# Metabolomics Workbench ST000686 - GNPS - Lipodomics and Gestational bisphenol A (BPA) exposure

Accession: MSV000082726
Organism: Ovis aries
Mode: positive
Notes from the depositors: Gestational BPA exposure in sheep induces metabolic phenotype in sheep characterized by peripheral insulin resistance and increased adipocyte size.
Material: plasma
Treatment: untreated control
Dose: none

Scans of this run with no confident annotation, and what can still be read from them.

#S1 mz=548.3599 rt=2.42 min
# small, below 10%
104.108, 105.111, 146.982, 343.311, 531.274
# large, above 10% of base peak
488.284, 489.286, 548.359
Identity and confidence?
A weak lead: LPC 18:0, C26H54NO7P, [M+Na]+. What was isolated is the M+2 isotope of that ion.

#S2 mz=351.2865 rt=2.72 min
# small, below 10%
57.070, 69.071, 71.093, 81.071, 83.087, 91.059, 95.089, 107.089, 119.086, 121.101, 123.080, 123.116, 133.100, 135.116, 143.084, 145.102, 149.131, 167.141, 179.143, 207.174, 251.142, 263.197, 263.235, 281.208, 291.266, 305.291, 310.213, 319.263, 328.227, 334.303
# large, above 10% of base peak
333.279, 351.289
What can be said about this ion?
Best ion formula, uncertain: C20H40NaO3+.
Peaks: 57.070 C4H9+ | 69.071 C5H9+ | 81.071 C6H9+ | 119.086 C9H11+ | 121.101 C9H13+ | 123.080 C8H11O+ | 123.116 C9H15+ | 133.100 C10H13+ | 135.116 C10H15+ | 149.131 C11H17+ | 167.141 C9H20NaO+ | 179.143 C12H19O+ | 207.174 C12H24NaO+ | 263.197 C15H28NaO2+ | 281.208 C15H30NaO3+ | 291.266 C18H36NaO+ | 319.263 C19H36NaO2+ | 333.279 C20H38NaO2+ | 351.289 C20H40NaO3+ (precursor)

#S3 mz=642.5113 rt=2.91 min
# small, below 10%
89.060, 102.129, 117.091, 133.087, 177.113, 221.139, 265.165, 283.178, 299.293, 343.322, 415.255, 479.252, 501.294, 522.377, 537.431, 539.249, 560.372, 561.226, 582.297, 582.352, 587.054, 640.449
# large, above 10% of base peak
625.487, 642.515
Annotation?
Tentatively CCCCCCCCCCCCCCCOCCOCCOCCOCCOCCOCCOCCOCCOCCO or a related isomer (C33H68O10, [M+NH4]+).
Peaks: 89.060 C4H9O2+ | 117.091 C6H13O2+ | 133.087 C6H13O3+ | 177.113 C8H17O4+ | 221.139 C10H21O5+ | 299.293 C19H39O2+ | 343.322 C21H43O3+ | 415.255 C18H39O10+ | 625.487 C33H69O10+ | 642.515 C33H72NO10+ (precursor)
Ranked candidates for C33H68O10 [M+NH4]+: CCCCCCCCCCCCCCCOCCOCCOCCOCCOCCOCCOCCOCCOCCO, p=0.59 | not listed, p=0.41

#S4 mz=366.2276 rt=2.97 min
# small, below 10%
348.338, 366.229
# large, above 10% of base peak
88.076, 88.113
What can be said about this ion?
Ranked ion formulas (unconfirmed): C20H32NO5+ (score 0.57, explains 80%). If C20H32NO5+: main product ions: 88.113 C5H14N+, 88.076 C4H10NO+.

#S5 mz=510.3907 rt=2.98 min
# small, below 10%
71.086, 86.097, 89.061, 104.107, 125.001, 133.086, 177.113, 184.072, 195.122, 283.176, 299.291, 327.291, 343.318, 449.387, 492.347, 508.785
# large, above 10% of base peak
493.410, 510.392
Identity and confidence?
Composition C26H57NO6P+; not identified further.

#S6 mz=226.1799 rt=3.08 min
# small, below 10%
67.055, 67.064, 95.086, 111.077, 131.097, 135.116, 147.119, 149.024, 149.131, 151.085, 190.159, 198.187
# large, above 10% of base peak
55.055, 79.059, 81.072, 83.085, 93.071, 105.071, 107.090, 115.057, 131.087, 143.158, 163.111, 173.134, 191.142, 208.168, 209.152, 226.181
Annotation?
Composition C13H24NO2+; not identified further.

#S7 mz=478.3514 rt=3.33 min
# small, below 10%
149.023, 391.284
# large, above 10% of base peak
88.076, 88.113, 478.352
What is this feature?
Ranked ion formulas (unconfirmed): C28H48NO5+ (score 0.68, explains 96%). If right, neutral C28H47NO5, [M+H]+. If C28H48NO5+: fragment formulas: 391.284 C24H39O4+, 88.113 C5H14N+, 88.076 C4H10NO+.

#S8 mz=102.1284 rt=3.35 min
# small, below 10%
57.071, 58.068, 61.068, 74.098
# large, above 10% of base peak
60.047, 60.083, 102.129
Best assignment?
Best ion formula, uncertain: C6H16N+.

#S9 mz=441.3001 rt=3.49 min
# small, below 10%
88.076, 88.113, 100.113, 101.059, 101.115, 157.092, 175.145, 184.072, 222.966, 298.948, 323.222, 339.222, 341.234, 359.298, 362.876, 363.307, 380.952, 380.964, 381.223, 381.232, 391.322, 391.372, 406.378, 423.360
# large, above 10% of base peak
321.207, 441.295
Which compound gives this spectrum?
Small ions: 100.113 C6H14N+, 88.113 C5H14N+.

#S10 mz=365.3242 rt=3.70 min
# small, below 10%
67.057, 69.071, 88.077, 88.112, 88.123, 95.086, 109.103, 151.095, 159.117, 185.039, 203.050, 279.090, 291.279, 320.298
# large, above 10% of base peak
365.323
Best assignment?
Small ions: 159.117 C12H15+, 95.086 C7H11+, 88.112 C5H14N+, 88.077 C4H10NO+.

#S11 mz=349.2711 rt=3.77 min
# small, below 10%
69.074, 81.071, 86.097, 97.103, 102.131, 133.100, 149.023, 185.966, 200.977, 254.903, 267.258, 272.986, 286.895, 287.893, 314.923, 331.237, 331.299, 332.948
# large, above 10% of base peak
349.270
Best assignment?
Small ions: 86.097 C5H12N+, 81.071 C6H9+. Commonly read as 86.097 (leucine or isoleucine immonium), though other structures fit.

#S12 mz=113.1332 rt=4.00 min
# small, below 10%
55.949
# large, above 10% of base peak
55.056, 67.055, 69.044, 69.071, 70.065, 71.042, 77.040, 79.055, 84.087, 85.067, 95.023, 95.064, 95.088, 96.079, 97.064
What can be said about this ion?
Small ions: 69.071 C5H9+.

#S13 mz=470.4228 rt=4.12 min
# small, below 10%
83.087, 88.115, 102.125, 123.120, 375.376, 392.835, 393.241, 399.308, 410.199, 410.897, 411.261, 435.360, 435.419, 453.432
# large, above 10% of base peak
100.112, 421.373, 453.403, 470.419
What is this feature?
Best ion formula, uncertain: C28H56NO4+. This scan alone may not settle the call.
Peaks: 100.112 C6H14N+ | 470.419 C28H56NO4+ (precursor)
Ranked candidates for C28H55NO4 [M+H]+: CCCCCCCCCCCCCCCCCCOC(=O)C(CC(C)C)N(C)C(=O)OCC, p=0.05 | CCCCCCCCCCCCCCCCCOC(=O)C(CC(C)C)N(C)C(=O)OCCC, p=0.05 | CCCCCCCCCCCCCCCOC(=O)C(CC(C)C)N(C)C(=O)OCC(C)(C)C, p=0.04 | CCCCCCCCCCCCCCCCOC(=O)C(CC(C)C)N(C)C(=O)OCC(C)C, p=0.04 | CCCCCCCCCCCCCCCCOC(=O)C(CC(C)C)N(C)C(=O)OCCCC, p=0.03 | not listed, p=0.79

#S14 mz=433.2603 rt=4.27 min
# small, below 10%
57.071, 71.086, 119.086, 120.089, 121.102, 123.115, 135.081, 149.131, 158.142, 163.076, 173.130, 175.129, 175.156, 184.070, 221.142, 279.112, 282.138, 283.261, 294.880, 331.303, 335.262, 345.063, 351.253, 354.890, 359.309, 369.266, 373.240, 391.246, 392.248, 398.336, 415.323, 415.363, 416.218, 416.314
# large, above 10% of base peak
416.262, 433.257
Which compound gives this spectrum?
Mass differences fit C2H4O2 to 373.240. Small ions: 121.102 C9H13+, 119.086 C9H11+, 71.086 C5H11+, 57.071 C4H9+.

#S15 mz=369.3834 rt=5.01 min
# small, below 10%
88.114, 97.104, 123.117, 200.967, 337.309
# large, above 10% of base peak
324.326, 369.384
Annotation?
Likely formula C23H48N2O ([M+H]+, ion C23H49N2O+).
Peaks: 324.326 C21H42NO+ | 369.384 C23H49N2O+ (precursor)
Ranked candidates for C23H48N2O [M+H]+: Stearamidopropyl dimethylamine, CCCCCCCCCCCCCCCCCC(=O)NCCCN(C)C, p=0.45 | N-[4-(dimethylamino)butyl]heptadecanamide, CCCCCCCCCCCCCCCCC(=O)NCCCCN(C)C, p=0.07 | N-[3-(dimethylamino)propyl]-16-methylheptadecanamide, CC(C)CCCCCCCCCCCCCCC(=O)NCCCN(C)C, p=0.05 | not listed, p=0.43

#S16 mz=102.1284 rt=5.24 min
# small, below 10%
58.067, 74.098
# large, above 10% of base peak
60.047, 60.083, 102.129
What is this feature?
Best ion formula, uncertain: C6H16N+.
